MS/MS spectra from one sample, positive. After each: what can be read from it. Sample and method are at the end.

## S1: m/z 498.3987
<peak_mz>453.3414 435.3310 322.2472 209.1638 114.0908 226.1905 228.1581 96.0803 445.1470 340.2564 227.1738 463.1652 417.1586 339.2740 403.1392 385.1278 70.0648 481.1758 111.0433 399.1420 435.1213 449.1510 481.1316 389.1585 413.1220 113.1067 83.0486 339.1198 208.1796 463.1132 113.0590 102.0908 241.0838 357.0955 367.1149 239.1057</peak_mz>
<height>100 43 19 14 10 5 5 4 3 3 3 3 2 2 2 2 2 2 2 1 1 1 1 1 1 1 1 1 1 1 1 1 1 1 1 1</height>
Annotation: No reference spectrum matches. No formula scored well. Losses from the precursor: C2H7N to 453.3414. Fragments with one fitting formula: 114.0908 C6H12NO+. Retention time: 4.1 min.

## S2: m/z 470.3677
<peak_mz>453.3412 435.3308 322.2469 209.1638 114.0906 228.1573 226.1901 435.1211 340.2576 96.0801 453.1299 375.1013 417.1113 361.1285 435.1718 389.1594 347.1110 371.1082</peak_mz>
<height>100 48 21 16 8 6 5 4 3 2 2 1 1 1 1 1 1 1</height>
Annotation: [M+NH4]+ of C24H44N4O4; best candidate, uncertain: O=C1CCCCCNC(=O)CCCCCNC(=O)CCCCCNC(=O)CCCCCN1. Likely class: Lactams. (p = 0.62). Retention time: 4.0 min.
Chance of each structure for C24H44N4O4 [M+NH4]+: O=C1CCCCCNC(=O)CCCCCNC(=O)CCCCCNC(=O)CCCCCN1 0.62 | other 0.38

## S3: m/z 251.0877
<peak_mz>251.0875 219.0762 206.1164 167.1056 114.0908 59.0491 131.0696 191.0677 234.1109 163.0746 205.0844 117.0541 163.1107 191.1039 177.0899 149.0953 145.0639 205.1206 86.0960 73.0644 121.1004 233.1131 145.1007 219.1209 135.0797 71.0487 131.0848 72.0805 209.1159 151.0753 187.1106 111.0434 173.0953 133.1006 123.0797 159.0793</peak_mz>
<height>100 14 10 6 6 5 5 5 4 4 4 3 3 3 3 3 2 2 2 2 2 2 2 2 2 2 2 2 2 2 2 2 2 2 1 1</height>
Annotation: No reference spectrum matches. No formula scored well. Losses from the precursor: C2H4O2 to 191.0677. Fragments with one fitting formula: 149.0953 C10H13O+, 135.0797 C9H11O+, 131.0696 C6H11O3+, 121.1004 C9H13+, 117.0541 C5H9O3+, 73.0644 C4H9O+, 71.0487 C4H7O+, 59.0491 C3H7O+. Retention time: 4.1 min.

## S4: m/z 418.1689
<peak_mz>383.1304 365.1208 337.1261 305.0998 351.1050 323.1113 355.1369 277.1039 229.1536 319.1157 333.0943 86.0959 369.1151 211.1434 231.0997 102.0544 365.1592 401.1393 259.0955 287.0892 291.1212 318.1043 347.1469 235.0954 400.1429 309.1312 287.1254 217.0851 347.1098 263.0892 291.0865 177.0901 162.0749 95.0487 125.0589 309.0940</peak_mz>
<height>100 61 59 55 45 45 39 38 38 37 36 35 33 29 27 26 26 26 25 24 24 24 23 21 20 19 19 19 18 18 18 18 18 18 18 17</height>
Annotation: Ion formula C18H28NO10+; adduct and structure open. (p = 0.99). Retention time: 4.1 min.

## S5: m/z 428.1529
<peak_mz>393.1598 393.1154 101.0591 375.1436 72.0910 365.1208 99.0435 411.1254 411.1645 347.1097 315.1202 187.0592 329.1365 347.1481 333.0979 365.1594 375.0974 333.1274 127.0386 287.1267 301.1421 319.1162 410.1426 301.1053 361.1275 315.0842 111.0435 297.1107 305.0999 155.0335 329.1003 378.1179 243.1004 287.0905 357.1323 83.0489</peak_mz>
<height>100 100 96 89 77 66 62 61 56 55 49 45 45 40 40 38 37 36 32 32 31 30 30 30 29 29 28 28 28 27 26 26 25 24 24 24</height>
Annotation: Ion formula C19H26NO10+; adduct and structure open. (p = 0.99). Retention time: 4.0 min.

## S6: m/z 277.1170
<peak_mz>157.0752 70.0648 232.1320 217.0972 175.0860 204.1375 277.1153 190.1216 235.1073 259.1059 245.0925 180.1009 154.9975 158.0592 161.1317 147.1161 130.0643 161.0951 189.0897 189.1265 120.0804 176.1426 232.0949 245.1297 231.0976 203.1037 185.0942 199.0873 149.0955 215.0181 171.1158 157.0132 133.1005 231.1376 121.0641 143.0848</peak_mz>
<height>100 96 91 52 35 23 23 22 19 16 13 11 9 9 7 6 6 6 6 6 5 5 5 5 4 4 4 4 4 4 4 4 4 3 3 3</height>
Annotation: C14H17N2O4+; most likely C14H16N2O4 as [M+H]+. No structure assigned. (p = 0.71). Retention time: 4.1 min.

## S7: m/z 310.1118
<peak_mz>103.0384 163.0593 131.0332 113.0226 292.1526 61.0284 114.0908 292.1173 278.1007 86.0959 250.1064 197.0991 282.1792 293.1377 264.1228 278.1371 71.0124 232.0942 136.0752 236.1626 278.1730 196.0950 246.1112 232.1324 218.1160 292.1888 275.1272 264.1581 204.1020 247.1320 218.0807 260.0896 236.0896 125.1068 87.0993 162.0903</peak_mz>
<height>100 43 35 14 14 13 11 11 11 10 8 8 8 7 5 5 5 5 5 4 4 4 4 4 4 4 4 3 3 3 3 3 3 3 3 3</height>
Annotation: C11H20NO9+; most likely C11H16O9 as [M+NH4]+. No structure assigned. (p = 0.84). Retention time: 4.1 min.

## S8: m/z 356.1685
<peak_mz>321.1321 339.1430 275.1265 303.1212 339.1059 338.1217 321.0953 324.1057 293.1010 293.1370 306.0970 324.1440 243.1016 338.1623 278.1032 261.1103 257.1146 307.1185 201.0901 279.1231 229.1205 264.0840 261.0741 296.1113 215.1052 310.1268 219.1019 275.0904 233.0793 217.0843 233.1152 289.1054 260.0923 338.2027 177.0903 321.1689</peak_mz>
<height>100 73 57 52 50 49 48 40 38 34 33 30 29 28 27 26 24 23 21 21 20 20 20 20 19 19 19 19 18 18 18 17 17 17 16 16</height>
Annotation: Ion formula probably C17H26NO7+. Another ion of the same compound would help confirm this. (p = 0.86). Retention time: 4.0 min.

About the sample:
Source given for the study: environmental samples
Material: algae extract 15% in marine DOM
Extract: PPL solid-phase extraction
Method: laboratory 30
Project: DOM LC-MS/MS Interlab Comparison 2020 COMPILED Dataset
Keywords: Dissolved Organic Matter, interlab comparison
